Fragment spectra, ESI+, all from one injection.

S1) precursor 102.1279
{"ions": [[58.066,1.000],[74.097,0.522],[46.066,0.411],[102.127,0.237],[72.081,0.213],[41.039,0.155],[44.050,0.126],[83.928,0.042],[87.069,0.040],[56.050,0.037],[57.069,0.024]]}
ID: Tentatively Triethylamine, CCN(CC)CC or a related isomer (C6H15N, [M+H]+). Likely class: Organonitrogen compounds. Retention time: 3293 s.
Peaks:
  102.127 C6H16N+ precursor
  74.097 C4H12N+ (loss of C2H4)
  72.081 C4H10N+ (loss of C2H6)
  58.066 C3H8N+ (loss of C3H8)
  46.066 C2H8N+ (loss of C4H8)
  44.050 C2H6N+ (loss of C4H10)
  41.039 C3H5+ (loss of C3H11N)
Chance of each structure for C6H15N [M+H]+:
  0.48 Triethylamine, CCN(CC)CC
  0.52 not listed

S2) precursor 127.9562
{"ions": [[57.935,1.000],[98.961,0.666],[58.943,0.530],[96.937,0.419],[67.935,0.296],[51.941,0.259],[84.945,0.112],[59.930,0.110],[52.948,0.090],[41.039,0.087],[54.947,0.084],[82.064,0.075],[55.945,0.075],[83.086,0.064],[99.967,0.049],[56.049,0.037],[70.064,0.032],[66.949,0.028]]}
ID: Likely inorganic or metal-containing ion. Retention time: 3306 s.

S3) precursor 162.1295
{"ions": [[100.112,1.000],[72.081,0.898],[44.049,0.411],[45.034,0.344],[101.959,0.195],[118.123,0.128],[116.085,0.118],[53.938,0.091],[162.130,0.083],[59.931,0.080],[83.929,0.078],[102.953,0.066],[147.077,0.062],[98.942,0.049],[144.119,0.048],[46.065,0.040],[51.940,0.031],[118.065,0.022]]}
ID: Fragments with one fitting formula: 100.112 C6H14N+, 72.081 C4H10N+, 44.049 C2H6N+. Formula: undetermined. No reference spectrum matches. Retention time: 3314 s.

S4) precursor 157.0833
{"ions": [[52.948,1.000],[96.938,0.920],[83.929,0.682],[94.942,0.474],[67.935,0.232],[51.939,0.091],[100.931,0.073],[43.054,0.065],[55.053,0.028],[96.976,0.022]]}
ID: Likely inorganic or metal-containing ion. Retention time: 3320 s.

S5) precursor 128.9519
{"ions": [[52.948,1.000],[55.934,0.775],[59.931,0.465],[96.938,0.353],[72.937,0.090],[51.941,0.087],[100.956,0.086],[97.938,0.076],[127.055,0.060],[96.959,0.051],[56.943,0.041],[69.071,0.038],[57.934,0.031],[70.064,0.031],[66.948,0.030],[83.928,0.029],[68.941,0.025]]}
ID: Likely inorganic or metal-containing ion. Retention time: 3326 s.

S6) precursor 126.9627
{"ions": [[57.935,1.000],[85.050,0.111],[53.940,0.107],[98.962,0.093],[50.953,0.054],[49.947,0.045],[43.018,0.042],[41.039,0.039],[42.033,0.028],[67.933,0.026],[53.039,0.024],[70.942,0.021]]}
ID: Likely inorganic or metal-containing ion. Retention time: 3330 s.

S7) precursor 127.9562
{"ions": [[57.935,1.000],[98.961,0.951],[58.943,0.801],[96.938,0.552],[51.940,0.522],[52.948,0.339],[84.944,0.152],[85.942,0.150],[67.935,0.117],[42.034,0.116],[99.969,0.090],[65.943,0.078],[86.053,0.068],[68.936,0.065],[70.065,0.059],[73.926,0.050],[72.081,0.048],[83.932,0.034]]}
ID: Likely inorganic or metal-containing ion. Retention time: 3343 s.

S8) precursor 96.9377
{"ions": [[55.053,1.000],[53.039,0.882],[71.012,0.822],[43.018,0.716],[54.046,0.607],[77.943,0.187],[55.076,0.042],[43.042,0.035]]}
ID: Formula: undetermined. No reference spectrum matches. Retention time: 3346 s.

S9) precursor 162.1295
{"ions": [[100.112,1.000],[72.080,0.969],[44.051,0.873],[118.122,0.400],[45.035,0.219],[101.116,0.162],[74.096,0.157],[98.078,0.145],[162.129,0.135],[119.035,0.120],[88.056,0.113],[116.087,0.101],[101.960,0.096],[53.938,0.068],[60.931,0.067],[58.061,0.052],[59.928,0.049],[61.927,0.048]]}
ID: Losses from the precursor: C2H6O to 116.087. Fragments with one fitting formula: 100.112 C6H14N+, 74.096 C4H12N+, 72.080 C4H10N+. Formula: undetermined. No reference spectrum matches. Retention time: 3351 s.

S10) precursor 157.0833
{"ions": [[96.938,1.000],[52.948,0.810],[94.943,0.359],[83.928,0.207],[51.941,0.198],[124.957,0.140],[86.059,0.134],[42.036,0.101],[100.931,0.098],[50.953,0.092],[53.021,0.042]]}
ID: Likely inorganic or metal-containing ion. Retention time: 3353 s.

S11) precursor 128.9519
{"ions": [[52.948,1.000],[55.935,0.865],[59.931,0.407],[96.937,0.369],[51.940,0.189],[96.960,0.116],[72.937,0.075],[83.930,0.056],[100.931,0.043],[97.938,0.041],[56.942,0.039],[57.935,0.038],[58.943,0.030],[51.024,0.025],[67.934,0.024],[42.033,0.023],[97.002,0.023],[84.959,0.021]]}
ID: Likely inorganic or metal-containing ion. Retention time: 3354 s.

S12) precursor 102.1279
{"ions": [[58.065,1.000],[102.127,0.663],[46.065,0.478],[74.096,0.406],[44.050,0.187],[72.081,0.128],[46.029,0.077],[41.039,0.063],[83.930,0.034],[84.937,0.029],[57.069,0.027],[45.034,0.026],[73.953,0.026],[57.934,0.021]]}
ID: Tentatively Triethylamine, CCN(CC)CC or a related isomer (C6H15N, [M+H]+). Likely class: Organonitrogen compounds. Retention time: 3360 s.
Peaks:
  102.127 C6H16N+ precursor
  74.096 C4H12N+ (loss of C2H4)
  72.081 C4H10N+ (loss of C2H6)
  58.065 C3H8N+ (loss of C3H8)
  46.065 C2H8N+ (loss of C4H8)
  44.050 C2H6N+ (loss of C4H10)
  41.039 C3H5+ (loss of C3H11N)
Chance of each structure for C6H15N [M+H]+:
  0.47 Triethylamine, CCN(CC)CC
  0.53 not listed

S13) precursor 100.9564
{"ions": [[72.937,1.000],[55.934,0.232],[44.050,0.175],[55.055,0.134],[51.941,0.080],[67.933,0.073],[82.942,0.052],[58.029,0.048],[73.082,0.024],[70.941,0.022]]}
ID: Likely inorganic or metal-containing ion. Retention time: 3361 s.

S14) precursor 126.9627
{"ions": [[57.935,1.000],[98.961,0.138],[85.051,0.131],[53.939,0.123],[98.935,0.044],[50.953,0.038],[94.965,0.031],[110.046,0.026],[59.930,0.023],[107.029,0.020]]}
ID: Likely inorganic or metal-containing ion. Retention time: 3365 s.

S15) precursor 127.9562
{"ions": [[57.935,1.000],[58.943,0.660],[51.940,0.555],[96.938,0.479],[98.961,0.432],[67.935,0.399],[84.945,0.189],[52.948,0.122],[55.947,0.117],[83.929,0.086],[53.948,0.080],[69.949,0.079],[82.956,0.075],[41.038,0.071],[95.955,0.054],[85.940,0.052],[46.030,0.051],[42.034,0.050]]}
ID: Likely inorganic or metal-containing ion. Retention time: 3379 s.

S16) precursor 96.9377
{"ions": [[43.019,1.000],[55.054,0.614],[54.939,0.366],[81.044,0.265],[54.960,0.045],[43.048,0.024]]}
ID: Formula: undetermined. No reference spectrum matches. Retention time: 3380 s.

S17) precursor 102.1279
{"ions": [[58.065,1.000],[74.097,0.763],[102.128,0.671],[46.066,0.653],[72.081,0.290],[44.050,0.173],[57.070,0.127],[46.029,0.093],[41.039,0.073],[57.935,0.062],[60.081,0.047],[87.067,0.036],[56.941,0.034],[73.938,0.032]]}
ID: Tentatively Triethylamine, CCN(CC)CC or a related isomer (C6H15N, [M+H]+). Likely class: Organonitrogen compounds. Retention time: 3393 s.
Peaks:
  102.128 C6H16N+ precursor
  74.097 C4H12N+ (loss of C2H4)
  72.081 C4H10N+ (loss of C2H6)
  60.081 C3H10N+ (loss of C3H6)
  58.065 C3H8N+ (loss of C3H8)
  57.070 C4H9+ (loss of C2H7N)
  46.066 C2H8N+ (loss of C4H8)
  44.050 C2H6N+ (loss of C4H10)
  41.039 C3H5+ (loss of C3H11N)
Chance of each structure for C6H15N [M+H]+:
  0.47 Triethylamine, CCN(CC)CC
  0.53 not listed

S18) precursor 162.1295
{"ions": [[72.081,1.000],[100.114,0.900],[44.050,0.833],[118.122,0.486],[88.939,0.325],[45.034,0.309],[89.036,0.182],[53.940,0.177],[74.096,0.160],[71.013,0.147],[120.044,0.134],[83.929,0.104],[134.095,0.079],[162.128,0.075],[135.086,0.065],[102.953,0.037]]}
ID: Fragments with one fitting formula: 74.096 C4H12N+, 72.081 C4H10N+, 44.050 C2H6N+. Formula: undetermined. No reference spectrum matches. Retention time: 3401 s.

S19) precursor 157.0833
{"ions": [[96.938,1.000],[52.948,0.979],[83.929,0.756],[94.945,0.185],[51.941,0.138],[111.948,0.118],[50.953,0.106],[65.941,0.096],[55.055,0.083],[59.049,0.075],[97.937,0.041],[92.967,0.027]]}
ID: Likely inorganic or metal-containing ion. Retention time: 3402 s.

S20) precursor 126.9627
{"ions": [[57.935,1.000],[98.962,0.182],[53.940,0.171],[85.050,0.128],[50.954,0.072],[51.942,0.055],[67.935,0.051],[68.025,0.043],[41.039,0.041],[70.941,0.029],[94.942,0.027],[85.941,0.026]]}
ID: Likely inorganic or metal-containing ion. Retention time: 3407 s.

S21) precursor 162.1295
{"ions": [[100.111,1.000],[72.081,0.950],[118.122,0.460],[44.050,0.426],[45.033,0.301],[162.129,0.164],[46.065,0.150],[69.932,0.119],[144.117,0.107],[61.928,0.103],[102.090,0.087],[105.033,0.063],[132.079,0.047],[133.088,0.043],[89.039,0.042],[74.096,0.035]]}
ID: Fragments with one fitting formula: 100.111 C6H14N+, 46.065 C2H8N+, 44.050 C2H6N+. Formula: undetermined. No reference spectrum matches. Retention time: 3421 s.

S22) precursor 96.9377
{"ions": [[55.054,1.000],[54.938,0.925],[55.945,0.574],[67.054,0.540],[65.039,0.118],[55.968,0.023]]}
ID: Formula: undetermined. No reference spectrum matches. Retention time: 3423 s.

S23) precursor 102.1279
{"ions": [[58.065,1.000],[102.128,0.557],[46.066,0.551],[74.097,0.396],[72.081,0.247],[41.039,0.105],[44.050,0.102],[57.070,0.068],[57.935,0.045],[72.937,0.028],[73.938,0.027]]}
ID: Tentatively Triethylamine, CCN(CC)CC or a related isomer (C6H15N, [M+H]+). Likely class: Organonitrogen compounds. Retention time: 3426 s.
Peaks:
  102.128 C6H16N+ precursor
  74.097 C4H12N+ (loss of C2H4)
  72.081 C4H10N+ (loss of C2H6)
  58.065 C3H8N+ (loss of C3H8)
  57.070 C4H9+ (loss of C2H7N)
  46.066 C2H8N+ (loss of C4H8)
  44.050 C2H6N+ (loss of C4H10)
  41.039 C3H5+ (loss of C3H11N)
Chance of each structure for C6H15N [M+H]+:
  0.48 Triethylamine, CCN(CC)CC
  0.52 not listed

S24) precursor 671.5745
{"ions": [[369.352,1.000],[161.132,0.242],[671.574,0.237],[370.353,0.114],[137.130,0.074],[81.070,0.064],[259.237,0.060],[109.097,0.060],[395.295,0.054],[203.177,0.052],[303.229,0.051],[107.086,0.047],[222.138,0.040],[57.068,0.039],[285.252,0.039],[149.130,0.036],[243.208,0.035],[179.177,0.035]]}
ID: Probably CE 20:5, C47H74O2, as [M+H]+. A better scan would help confirm this. Retention time: 3430 s.
Peaks:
  671.574 C47H75O2+ precursor
  395.295 C27H39O2+
  369.352 C27H45+
  161.132 C12H17+
  107.086 C8H11+
  81.070 C6H9+

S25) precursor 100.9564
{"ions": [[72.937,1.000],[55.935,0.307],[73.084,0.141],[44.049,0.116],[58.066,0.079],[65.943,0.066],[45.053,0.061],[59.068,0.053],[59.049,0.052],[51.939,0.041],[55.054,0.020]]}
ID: Likely inorganic or metal-containing ion. Retention time: 3434 s.

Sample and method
Species: Homo sapiens
MS platform: 6545 Q-TOF LC/MS
Project: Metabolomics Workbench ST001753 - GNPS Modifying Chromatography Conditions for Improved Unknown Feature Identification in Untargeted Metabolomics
Keywords: GNPS
Repository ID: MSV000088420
